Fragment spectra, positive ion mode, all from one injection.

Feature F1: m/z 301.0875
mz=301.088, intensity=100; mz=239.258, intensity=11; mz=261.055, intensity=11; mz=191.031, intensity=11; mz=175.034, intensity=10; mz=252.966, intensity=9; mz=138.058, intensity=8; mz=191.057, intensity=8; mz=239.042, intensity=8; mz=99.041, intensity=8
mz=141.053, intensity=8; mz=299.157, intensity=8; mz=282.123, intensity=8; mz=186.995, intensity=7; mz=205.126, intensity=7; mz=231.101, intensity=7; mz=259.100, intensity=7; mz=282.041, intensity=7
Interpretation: Composition C11H18NaO8+; not identified further. Another ion of the same compound would help confirm this. RT = 0.7 min

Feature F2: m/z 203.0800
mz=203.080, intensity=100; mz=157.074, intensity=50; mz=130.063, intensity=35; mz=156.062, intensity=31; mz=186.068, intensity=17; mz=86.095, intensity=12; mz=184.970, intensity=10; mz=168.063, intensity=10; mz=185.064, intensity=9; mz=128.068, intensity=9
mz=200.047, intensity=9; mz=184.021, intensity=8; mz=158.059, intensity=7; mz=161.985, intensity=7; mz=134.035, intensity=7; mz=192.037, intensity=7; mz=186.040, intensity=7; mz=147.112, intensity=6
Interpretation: Likely formula C11H10N2O2 ([M+H]+, ion C11H11N2O2+). RT = 0.5 min

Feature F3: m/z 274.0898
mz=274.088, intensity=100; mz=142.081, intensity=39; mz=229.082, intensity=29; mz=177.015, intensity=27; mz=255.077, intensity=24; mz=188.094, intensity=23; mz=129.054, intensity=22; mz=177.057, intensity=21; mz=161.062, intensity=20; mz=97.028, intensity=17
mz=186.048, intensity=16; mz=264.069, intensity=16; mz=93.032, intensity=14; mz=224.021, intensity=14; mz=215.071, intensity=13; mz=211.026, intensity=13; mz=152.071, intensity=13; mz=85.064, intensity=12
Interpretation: Low-mass fragments fit 129.054 C6H9O3+, 97.028 C5H5O2+, 85.064 C5H9O+. RT = 0.7 min

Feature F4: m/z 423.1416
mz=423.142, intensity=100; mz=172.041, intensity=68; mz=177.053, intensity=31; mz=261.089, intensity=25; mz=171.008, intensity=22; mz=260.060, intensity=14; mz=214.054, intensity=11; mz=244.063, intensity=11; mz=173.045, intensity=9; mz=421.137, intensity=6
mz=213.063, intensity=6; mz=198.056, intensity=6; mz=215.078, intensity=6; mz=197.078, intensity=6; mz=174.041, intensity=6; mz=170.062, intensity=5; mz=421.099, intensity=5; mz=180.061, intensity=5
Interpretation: Precursor loses C6H10O5 to 261.089. RT = 0.7 min

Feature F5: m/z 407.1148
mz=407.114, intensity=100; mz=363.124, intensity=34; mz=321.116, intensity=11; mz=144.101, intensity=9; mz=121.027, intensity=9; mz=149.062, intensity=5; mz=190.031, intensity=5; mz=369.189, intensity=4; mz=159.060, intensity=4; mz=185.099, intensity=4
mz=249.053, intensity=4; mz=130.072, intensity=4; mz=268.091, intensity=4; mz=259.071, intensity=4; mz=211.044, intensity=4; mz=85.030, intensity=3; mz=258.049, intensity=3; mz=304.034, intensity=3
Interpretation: Precursor loses CO2 to 363.124. Low-mass fragments fit 144.101 C7H14NO2+. RT = 0.5 min

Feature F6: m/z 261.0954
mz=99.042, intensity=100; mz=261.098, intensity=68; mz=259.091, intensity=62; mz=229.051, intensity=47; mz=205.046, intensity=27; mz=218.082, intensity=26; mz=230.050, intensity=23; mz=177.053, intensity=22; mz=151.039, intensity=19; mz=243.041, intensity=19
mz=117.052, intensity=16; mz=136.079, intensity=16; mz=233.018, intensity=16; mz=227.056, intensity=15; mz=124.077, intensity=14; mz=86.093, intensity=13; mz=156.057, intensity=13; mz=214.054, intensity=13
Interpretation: Precursor loses C6H10O5 to 99.042. RT = 0.7 min

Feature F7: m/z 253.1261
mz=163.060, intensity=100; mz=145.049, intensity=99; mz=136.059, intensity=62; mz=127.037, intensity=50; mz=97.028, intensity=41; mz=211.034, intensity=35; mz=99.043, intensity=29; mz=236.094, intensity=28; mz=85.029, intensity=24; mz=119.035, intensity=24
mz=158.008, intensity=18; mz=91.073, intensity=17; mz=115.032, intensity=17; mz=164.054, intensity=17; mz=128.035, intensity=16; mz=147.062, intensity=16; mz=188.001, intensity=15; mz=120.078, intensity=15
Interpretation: Precursor loses C6H10O5 to 91.073. Low-mass fragments fit 97.028 C5H5O2+. RT = 0.6 min

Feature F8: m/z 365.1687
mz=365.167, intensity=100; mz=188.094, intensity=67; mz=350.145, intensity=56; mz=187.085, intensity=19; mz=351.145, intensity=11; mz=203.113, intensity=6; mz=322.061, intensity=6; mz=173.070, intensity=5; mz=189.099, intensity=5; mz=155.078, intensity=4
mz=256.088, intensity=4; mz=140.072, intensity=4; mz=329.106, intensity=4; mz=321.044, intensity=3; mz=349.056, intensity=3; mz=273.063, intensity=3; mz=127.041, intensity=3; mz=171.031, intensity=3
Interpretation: Candidate ion formulas, none certain: C18H25N2O6+ 0.28. RT = 0.5 min

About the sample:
Organism or sample type: Citrus sinensis
Acquired on: maXis 4G
Preparation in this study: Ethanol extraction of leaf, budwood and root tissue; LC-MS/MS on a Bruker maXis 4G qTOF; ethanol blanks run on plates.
Sample: extract: ethanol; genotype: rootstock Sour Orange; disease rating: 2; strain: Parson Brown scion; health: Survivor; material: Roots; setting: orchard grove
Project: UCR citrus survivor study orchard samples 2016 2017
